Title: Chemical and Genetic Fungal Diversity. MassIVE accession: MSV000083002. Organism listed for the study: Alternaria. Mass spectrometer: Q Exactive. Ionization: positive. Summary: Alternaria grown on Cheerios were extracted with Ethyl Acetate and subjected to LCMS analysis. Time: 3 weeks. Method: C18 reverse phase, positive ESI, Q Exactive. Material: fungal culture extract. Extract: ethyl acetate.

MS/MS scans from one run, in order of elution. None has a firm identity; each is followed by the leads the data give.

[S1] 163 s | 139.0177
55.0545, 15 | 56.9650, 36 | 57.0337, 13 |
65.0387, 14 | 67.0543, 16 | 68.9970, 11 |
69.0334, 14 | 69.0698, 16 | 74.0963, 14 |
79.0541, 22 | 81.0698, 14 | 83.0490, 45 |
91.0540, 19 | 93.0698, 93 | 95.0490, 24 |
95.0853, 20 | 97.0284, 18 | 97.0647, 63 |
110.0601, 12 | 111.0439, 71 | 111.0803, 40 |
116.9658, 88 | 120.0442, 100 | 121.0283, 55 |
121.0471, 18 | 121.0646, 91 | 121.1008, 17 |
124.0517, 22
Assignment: Small ions: 65.0387 C5H5+, 57.0337 C3H5O+, 55.0545 C4H7+. No confident formula. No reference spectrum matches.

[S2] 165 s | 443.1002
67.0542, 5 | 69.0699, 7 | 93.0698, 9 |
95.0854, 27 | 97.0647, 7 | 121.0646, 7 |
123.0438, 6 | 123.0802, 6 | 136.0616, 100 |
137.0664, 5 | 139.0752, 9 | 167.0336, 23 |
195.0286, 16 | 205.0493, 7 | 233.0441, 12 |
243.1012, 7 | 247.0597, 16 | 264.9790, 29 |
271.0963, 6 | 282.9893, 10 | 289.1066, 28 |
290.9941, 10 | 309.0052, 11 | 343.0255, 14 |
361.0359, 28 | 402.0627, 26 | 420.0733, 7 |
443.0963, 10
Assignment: Small ions: 139.0752 C8H11O2+, 136.0616 C5H6N5+, 123.0802 C8H11O+, 123.0438 C7H7O2+, 121.0646 C8H9O+, 97.0647 C6H9O+, 95.0854 C7H11+, 93.0698 C7H9+, 69.0699 C5H9+, 67.0542 C5H7+. No confident formula. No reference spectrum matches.

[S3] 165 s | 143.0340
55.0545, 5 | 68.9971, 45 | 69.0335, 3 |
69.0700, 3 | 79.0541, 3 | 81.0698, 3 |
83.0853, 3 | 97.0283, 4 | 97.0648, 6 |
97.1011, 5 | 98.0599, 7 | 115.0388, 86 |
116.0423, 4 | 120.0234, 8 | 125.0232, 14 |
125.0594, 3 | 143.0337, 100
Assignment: Ion C6H7O4+, likely [M+H]+ of C6H6O4; structure open.
Peak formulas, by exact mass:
  55.0545 C4H7+ loss of C2O4
  68.9971 C3HO2+ loss of C3H6O2
  97.0283 C5H5O2+ loss of CH2O2
  115.0388 C5H7O3+ loss of CO
  125.0232 C6H5O3+ loss of H2O
  143.0337 C6H7O4+ precursor

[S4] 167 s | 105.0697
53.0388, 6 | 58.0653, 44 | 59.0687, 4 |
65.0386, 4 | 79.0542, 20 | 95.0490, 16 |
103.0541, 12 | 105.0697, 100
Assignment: Composition C8H9+; not identified further.

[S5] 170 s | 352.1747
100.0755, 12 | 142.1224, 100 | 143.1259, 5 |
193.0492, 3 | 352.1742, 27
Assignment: Tentative composition C18H26NO6+.
Peak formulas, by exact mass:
  100.0755 C5H10NO+
  142.1224 C8H16NO+
  352.1742 C18H26NO6+ precursor

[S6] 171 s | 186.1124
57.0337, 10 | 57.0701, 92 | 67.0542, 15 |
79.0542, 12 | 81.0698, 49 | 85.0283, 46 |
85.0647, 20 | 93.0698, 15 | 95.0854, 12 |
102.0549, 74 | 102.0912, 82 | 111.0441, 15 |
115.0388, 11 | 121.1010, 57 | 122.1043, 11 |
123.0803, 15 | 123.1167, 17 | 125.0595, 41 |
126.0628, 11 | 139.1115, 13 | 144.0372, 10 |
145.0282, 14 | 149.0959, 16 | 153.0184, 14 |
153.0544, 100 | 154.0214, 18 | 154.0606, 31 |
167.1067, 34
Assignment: Ion C9H16NO3+, likely [M+H]+ of C9H15NO3; structure open. This scan alone may not settle the call.
Chance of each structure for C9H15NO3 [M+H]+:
  CC(=O)CC(=O)NC(=O)CC(C)C (in silico): 0.06
  2-methyl-N-(3-oxobutanoyl)butanamide, CCC(C)C(=O)NC(=O)CC(C)=O: 0.05
  N-(3-oxobutanoyl)pentanamide, CCCCC(=O)NC(=O)CC(C)=O: 0.04
  something else: 0.85
Peak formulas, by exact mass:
  57.0337 C3H5O+ loss of C6H11NO2
  57.0701 C4H9+ loss of C5H7NO3
  67.0542 C5H7+ loss of C4H9NO3
  79.0542 C6H7+ loss of C3H9NO3
  81.0698 C6H9+ loss of C3H7NO3
  85.0283 C4H5O2+ loss of C5H11NO
  85.0647 C5H9O+ loss of C4H7NO2
  93.0698 C7H9+ loss of C2H7NO3
  95.0854 C7H11+ loss of C2H5NO3
  102.0549 C4H8NO2+ loss of C5H8O
  102.0912 C5H12NO+ loss of C4H4O2
  111.0441 C6H7O2+ loss of C3H9NO
  115.0388 C5H7O3+ loss of C4H9N
  123.0803 C8H11O+ loss of CH5NO2
  125.0595 C7H9O2+ loss of C2H7NO

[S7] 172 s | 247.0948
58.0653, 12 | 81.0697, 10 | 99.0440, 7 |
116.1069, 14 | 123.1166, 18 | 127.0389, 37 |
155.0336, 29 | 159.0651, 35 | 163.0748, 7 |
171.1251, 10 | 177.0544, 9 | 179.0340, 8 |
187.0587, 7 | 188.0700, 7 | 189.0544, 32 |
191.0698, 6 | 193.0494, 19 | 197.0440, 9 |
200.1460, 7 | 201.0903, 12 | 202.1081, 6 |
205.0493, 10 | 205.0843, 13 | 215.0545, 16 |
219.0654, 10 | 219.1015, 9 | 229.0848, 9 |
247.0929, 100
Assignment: Losses from the precursor: H2O to 229.0848, C2H2O to 205.0843, CH2O2 to 201.0903. Small ions: 159.0651 C7H11O4+, 155.0336 C7H7O4+, 127.0389 C6H7O3+, 123.1166 C9H15+, 116.1069 C6H14NO+, 99.0440 C5H7O2+, 81.0697 C6H9+, 58.0653 C3H8N+. No confident formula. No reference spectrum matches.

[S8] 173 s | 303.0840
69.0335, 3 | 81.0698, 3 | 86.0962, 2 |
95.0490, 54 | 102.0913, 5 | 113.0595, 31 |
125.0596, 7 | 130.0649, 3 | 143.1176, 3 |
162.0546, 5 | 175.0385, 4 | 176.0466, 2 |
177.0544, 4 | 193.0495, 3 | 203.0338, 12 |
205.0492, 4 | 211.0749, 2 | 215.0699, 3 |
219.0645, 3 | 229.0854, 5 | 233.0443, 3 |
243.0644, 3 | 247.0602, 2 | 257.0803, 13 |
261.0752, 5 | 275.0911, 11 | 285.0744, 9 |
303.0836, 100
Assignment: Tentative composition C14H16NaO6+. Another ion of the same compound would help confirm this.
Peak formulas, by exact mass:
  69.0335 C4H5O+
  81.0698 C6H9+
  95.0490 C6H7O+
  113.0595 C6H9O2+ loss of C8H7NaO4
  125.0596 C7H9O2+ loss of C7H7NaO4
  175.0385 C10H7O3+ loss of C4H9NaO3
  177.0544 C10H9O3+ loss of C4H7NaO3
  193.0495 C10H9O4+ loss of C4H7NaO2
  203.0338 C11H7O4+ loss of C3H9NaO2
  205.0492 C11H9O4+ loss of C3H7NaO2
  211.0749 C14H11O2+ loss of H5NaO4
  215.0699 C13H11O3+ loss of CH5NaO3
  219.0645 C12H11O4+ loss of C2H5NaO2
  229.0854 C14H13O3+ loss of H3NaO3
  233.0443 C12H9O5+ loss of C2H7NaO
  243.0644 C14H11O4+ loss of H5NaO2
  247.0602 C13H11O5+ loss of CH5NaO
  261.0752 C14H13O5+ loss of H3NaO
  303.0836 C14H16NaO6+ precursor

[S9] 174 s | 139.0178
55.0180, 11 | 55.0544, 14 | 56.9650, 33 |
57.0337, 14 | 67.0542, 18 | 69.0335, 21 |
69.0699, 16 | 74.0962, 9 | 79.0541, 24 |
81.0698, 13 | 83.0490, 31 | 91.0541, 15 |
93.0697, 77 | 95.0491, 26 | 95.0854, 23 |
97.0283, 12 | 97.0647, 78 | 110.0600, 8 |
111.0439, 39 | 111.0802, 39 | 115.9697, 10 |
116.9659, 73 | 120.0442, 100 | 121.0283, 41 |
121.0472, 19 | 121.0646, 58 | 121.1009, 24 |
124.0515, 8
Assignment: Small ions: 57.0337 C3H5O+, 55.0544 C4H7+. No confident formula. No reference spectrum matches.

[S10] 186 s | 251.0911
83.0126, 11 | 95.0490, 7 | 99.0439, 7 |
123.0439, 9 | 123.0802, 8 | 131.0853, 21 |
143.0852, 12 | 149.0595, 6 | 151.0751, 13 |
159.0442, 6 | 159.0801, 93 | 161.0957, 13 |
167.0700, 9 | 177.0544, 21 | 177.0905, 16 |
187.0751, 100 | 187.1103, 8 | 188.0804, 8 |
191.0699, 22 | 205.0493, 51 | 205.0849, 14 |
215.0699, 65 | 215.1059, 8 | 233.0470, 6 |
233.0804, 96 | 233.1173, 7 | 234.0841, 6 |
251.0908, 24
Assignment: Likely Citrinin, CC1=C2C(=COC(C)C2C)C(=O)C(C(=O)O)=C1O (C13H14O5, [M+H]+).
Chance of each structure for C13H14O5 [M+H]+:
  Citrinin, CC1=C2C(=COC(C)C2C)C(=O)C(C(=O)O)=C1O: 0.79
  something else: 0.21
Peak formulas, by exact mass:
  83.0126 C4H3O2+ loss of C9H12O3
  95.0490 C6H7O+ loss of C7H8O4
  99.0439 C5H7O2+ loss of C8H8O3
  123.0439 C7H7O2+ loss of C6H8O3
  123.0802 C8H11O+ loss of C5H4O4
  131.0853 C10H11+ loss of C3H4O5
  143.0852 C11H11+ loss of C2H4O5
  149.0595 C9H9O2+ loss of C4H6O3
  151.0751 C9H11O2+ loss of C4H4O3
  159.0442 C10H7O2+ loss of C3H8O3
  159.0801 C11H11O+ loss of C2H4O4
  161.0957 C11H13O+ loss of C2H2O4
  167.0700 C9H11O3+ loss of C4H4O2
  177.0544 C10H9O3+ loss of C3H6O2
  177.0905 C11H13O2+ loss of C2H2O3
  187.0751 C12H11O2+ loss of CH2O2 + H2O
  191.0699 C11H11O3+ loss of C2H4O2
  205.0493 C11H9O4+ loss of C2H6O
  205.0849 C12H13O3+ loss of CH2O2
  215.0699 C13H11O3+ loss of 2 H2O
  233.0804 C13H13O4+ loss of H2O
  251.0908 C13H15O5+ precursor

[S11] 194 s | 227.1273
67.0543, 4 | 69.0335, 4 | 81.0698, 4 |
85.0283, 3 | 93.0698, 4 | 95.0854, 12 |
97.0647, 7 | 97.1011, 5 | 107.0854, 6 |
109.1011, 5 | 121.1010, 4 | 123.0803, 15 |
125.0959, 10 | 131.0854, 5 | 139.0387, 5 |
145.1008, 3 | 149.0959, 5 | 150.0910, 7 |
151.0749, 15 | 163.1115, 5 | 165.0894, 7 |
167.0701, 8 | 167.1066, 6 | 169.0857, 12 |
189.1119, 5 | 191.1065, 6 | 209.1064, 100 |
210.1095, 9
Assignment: Ion C12H19O4+, likely [M+H]+ of C12H18O4; structure open.

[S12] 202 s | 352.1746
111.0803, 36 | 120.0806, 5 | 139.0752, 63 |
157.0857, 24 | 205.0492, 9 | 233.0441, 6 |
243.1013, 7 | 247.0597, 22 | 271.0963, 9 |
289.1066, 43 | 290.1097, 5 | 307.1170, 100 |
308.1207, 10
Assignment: Tentative composition C18H26NO6+. Another ion of the same compound would help confirm this.
Peak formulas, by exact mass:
  111.0803 C7H11O+
  120.0806 C8H10N+
  139.0752 C8H11O2+
  157.0857 C8H13O3+ loss of C10H13NO3
  205.0492 C11H9O4+ loss of C7H17NO2
  243.1013 C15H15O3+ loss of C3H11NO3
  271.0963 C16H15O4+ loss of C2H11NO2
  289.1066 C16H17O5+ loss of C2H9NO
  307.1170 C16H19O6+ loss of C2H7N

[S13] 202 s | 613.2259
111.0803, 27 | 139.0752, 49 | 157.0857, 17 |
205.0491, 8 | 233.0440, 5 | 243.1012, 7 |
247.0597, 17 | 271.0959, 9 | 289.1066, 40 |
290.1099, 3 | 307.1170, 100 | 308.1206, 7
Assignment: Tentative composition C32H37O12+. Another ion of the same compound would help confirm this.
Peak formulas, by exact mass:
  111.0803 C7H11O+
  139.0752 C8H11O2+
  157.0857 C8H13O3+
  205.0491 C11H9O4+
  233.0440 C12H9O5+
  243.1012 C15H15O3+
  247.0597 C13H11O5+
  271.0959 C16H15O4+
  289.1066 C16H17O5+
  307.1170 C16H19O6+

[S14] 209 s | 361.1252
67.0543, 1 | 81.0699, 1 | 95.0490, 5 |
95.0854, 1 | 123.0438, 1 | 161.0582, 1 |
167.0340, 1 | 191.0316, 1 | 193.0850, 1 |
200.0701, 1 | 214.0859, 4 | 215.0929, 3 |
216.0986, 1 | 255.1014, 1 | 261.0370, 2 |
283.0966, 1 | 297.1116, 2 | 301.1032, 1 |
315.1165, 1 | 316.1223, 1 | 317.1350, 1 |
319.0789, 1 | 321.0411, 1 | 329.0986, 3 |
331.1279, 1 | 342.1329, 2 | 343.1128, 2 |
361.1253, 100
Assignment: Ion C17H22NaO7+, likely [M+Na]+ of C17H22O7; structure open.

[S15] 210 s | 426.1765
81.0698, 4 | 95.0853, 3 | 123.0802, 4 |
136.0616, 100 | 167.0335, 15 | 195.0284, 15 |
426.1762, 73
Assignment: Ion C21H24N5O5+, likely [M+H]+ of C21H23N5O5; structure open.
Chance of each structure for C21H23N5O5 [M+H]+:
  CC1CCCC(n2cnc3c(N)ncnc32)CC(=O)c2c(O)cc(O)cc2CC(=O)O1 (in silico): 0.17
  something else: 0.83
Peak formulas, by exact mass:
  81.0698 C6H9+
  136.0616 C5H6N5+
  167.0335 C8H7O4+
  195.0284 C9H7O5+
  426.1762 C21H24N5O5+ precursor
